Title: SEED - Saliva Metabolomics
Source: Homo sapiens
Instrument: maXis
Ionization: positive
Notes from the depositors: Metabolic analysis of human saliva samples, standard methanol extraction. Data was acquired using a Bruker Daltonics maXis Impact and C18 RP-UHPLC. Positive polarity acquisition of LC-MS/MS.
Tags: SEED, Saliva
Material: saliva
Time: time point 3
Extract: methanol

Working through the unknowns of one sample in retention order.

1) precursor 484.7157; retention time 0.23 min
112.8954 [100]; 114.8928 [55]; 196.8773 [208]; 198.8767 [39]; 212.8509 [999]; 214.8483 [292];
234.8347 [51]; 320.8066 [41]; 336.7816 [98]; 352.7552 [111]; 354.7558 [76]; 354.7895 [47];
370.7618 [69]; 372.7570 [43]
Reads as inorganic or metal-containing ion. (p = 0.80)

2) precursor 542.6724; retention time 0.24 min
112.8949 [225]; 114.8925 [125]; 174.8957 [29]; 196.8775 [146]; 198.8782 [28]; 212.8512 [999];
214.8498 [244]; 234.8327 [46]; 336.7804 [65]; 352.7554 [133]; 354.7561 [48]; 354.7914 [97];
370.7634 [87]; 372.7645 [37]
Reads as inorganic or metal-containing ion. (p = 0.80)

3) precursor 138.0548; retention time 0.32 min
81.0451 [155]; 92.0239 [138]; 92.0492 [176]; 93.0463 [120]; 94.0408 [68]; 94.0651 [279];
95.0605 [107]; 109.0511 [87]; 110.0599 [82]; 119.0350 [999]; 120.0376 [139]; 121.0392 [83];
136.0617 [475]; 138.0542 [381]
Precursor loses CO2 to 94.0651, CH2O2 to 92.0492. Composition C7H8NO2+; not identified further. Some main peaks are unassigned, so the spectrum may be mixed.
